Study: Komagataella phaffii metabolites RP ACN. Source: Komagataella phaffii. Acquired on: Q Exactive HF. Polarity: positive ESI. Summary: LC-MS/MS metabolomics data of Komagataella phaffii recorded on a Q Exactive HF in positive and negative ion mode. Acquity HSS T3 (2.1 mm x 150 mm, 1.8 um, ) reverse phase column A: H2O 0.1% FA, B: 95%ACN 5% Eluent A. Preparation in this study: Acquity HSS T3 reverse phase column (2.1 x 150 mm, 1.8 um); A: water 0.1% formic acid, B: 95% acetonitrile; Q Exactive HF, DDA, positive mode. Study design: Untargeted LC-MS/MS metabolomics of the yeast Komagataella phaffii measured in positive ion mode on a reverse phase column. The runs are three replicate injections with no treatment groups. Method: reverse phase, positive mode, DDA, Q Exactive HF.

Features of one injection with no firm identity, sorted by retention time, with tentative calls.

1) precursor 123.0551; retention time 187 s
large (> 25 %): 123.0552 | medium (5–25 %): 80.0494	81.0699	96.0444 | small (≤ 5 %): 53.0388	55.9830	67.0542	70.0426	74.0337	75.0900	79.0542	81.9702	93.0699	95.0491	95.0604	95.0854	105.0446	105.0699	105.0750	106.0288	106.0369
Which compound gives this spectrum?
Tentatively Nicotinamide, NC(=O)c1cccnc1 or a related isomer (C6H6N2O, [M+H]+). Likely class: Pyridines and derivatives.
Ranked candidates for C6H6N2O [M+H]+: Nicotinamide, NC(=O)c1cccnc1 0.40; not listed 0.60
Fragment ions: 67.0542 C5H7+ loss of CN2O; 80.0494 C5H6N+ loss of HNCO; 95.0604 C5H7N2+ loss of CO; 96.0444 C5H6NO+ loss of HCN; 105.0446 C6H5N2+ loss of H2O; 106.0288 C6H4NO+ loss of NH3; 123.0552 precursor

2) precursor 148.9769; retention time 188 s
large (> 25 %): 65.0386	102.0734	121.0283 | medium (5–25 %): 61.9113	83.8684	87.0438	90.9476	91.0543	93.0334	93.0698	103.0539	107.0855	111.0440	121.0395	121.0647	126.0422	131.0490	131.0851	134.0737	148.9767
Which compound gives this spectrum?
No confident formula. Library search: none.

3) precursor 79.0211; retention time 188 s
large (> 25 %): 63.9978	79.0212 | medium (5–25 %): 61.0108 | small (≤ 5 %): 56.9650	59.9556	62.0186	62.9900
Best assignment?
[M+H]+ of C2H6OS; probably Dimethyl sulfoxide, C[S+](C)[O-] or a near isomer.
Ranked candidates for C2H6OS [M+H]+: Dimethyl sulfoxide, C[S+](C)[O-] 0.42; not listed 0.58
Fragment ions: 61.0108 C2H5S+ loss of H2O; 79.0212 precursor

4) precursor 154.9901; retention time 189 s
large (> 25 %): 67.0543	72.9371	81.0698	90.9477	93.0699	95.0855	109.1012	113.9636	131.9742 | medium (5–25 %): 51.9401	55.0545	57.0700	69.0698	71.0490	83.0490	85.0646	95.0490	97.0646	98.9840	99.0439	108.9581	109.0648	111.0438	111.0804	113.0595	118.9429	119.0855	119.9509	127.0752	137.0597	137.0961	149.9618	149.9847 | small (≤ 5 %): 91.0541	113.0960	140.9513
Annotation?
Probably not a sample metabolite as such: iron adduct ion, FeC4H7N2O+.

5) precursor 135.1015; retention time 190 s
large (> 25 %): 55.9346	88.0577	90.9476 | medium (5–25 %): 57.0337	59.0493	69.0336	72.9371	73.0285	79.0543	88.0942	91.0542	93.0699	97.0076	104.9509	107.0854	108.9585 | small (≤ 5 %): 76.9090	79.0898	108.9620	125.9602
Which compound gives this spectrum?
Ion formula C6H15O3+; adduct and structure open. This ion alone may not settle the call. Some main peaks are unassigned, so the spectrum may be mixed.

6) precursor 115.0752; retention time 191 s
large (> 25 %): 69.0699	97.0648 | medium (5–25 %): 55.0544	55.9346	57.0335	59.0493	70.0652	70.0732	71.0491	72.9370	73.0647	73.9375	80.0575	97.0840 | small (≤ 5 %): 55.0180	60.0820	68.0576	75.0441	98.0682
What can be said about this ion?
Neutral losses: H2O to 97.0648, C2H2O to 73.0647, CH2O2 to 69.0699. Fragments with one fitting formula: 97.0648 C6H9O+, 73.0647 C4H9O+, 71.0491 C4H7O+, 70.0652 C4H8N+, 69.0699 C5H9+, 59.0493 C3H7O+, 57.0335 C3H5O+, 55.0544 C4H7+. Commonly read as 70.0652 (proline immonium), though other structures fit. No confident formula. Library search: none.

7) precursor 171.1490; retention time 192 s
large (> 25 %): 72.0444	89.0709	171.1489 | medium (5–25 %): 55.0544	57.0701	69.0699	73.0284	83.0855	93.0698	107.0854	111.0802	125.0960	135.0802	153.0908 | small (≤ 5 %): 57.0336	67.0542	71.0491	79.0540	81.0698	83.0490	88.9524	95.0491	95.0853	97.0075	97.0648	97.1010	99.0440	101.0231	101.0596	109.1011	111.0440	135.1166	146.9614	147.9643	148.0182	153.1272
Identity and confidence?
Ion C9H19N2O+, likely [M+H]+ of C9H18N2O; structure open.
Ranked candidates for C9H18N2O [M+H]+: 3-Cyclohexyl-1,1-dimethylurea, CN(C)C(=O)NC1CCCCC1 0.23; not listed 0.77
Fragment ions: 55.0544 C4H7+ loss of C5H12N2O; 57.0336 C3H5O+ loss of C6H14N2; 57.0701 C4H9+ loss of C5H10N2O; 67.0542 C5H7+ loss of C4H12N2O; 69.0699 C5H9+ loss of C4H10N2O; 71.0491 C4H7O+ loss of C5H12N2; 72.0444 C3H6NO+ loss of C6H13N; 79.0540 C6H7+ loss of C3H12N2O; 81.0698 C6H9+ loss of C3H10N2O; 83.0490 C5H7O+ loss of C4H12N2; 83.0855 C6H11+ loss of C3H8N2O; 89.0709 C3H9N2O+ loss of C6H10; 93.0698 C7H9+ loss of C2H10N2O; 95.0853 C7H11+ loss of C2H8N2O; 97.0648 C6H9O+ loss of C3H10N2; 107.0854 C8H11+ loss of CH8N2O; 109.1011 C8H13+ loss of CH6N2O; 111.0802 C7H11O+ loss of C2H8N2; 125.0960 C8H13O+ loss of CH6N2; 171.1489 precursor

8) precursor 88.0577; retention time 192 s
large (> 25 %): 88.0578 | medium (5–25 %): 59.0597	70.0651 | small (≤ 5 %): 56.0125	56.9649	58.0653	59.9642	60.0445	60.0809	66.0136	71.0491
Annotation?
No confident formula. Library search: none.

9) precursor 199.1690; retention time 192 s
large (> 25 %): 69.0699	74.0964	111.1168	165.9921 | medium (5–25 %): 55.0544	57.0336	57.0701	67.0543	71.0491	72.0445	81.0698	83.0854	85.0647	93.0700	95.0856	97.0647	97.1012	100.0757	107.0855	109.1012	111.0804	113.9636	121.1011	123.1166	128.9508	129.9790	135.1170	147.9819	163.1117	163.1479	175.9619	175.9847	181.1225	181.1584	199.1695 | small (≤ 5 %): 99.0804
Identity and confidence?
Ion C12H23O2+, likely [M+H]+ of C12H22O2; structure open.
Fragment ions: 55.0544 C4H7+ loss of C8H16O2; 57.0336 C3H5O+ loss of C9H18O; 57.0701 C4H9+ loss of C8H14O2; 67.0543 C5H7+ loss of C7H16O2; 69.0699 C5H9+ loss of C7H14O2; 71.0491 C4H7O+ loss of C8H16O; 81.0698 C6H9+ loss of C6H14O2; 83.0854 C6H11+ loss of C6H12O2; 85.0647 C5H9O+ loss of C7H14O; 93.0700 C7H9+ loss of C5H14O2; 95.0856 C7H11+ loss of C5H12O2; 97.0647 C6H9O+ loss of C6H14O; 97.1012 C7H13+ loss of C5H10O2; 99.0804 C6H11O+ loss of C6H12O; 107.0855 C8H11+ loss of C4H12O2; 109.1012 C8H13+ loss of C4H10O2; 111.0804 C7H11O+ loss of C5H12O; 111.1168 C8H15+ loss of C4H8O2; 121.1011 C9H13+ loss of C3H10O2; 123.1166 C9H15+ loss of C3H8O2; 135.1170 C10H15+ loss of C2H8O2; 163.1479 C12H19+ loss of 2 H2O; 181.1584 C12H21O+ loss of H2O; 199.1695 precursor

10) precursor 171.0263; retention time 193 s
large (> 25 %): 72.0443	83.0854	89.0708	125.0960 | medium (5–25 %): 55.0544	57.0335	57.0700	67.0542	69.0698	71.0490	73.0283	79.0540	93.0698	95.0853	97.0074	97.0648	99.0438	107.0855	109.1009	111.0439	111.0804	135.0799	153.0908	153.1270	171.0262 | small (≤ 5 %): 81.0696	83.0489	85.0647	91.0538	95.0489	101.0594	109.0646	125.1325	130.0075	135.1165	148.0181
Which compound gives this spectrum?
Best ion formula, uncertain: C5H8NaO5+. Some main peaks are unassigned, so the spectrum may be mixed.

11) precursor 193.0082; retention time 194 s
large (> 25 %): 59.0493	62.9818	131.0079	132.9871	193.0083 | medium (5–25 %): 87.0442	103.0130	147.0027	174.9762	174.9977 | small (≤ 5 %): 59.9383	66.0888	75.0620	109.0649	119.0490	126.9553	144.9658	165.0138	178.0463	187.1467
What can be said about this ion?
Neutral losses: CH2O2 to 147.0027, C2H4O2 to 132.9871. Formula candidates: C6H10O3PS+ 0.21. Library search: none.

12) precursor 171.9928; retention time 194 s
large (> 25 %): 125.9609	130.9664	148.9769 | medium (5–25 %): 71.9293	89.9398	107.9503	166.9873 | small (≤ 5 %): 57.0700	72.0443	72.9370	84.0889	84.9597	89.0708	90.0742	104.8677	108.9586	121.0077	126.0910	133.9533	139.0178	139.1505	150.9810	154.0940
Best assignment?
Likely inorganic or metal-containing ion.

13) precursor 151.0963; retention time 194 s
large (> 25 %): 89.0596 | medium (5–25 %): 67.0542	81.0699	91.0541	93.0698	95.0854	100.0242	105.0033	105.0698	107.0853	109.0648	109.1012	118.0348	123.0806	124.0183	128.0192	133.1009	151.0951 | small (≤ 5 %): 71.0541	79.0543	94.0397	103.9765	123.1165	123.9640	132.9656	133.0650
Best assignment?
Tentatively Triethylene glycol, OCCOCCOCCO (C6H14O4, [M+H]+).

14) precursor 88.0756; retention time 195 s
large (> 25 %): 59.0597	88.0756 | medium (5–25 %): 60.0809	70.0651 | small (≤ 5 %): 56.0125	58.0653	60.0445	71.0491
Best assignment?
Ion C4H10NO+, likely [M+H]+ of C4H9NO; structure open.
Ranked candidates for C4H9NO [M+H]+: Butyramide, CCCC(N)=O 0.14; Isobutyramide, CC(C)C(N)=O 0.06; Morpholine, C1COCCN1 0.05; 3-ethylaziridin-2-ol, CCC1NC1O 0.04; not listed 0.71
Fragment ions: 58.0653 C3H8N+ loss of CH2O; 60.0445 C2H6NO+ loss of C2H4; 60.0809 C3H10N+ loss of CO; 70.0651 C4H8N+ loss of H2O; 71.0491 C4H7O+ loss of NH3; 88.0756 precursor

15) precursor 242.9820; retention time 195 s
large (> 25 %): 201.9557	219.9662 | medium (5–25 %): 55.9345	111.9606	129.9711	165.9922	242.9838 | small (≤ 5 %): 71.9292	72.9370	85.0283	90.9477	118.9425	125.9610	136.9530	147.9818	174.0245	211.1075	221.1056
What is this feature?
Likely inorganic or metal-containing ion.

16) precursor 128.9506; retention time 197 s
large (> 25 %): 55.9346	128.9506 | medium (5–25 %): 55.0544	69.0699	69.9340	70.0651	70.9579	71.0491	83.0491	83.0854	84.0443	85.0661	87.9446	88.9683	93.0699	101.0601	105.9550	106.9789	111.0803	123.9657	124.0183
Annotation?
Probably not a sample metabolite as such: iron adduct ion, FeC2H3NO2+. A better scan would help confirm this.
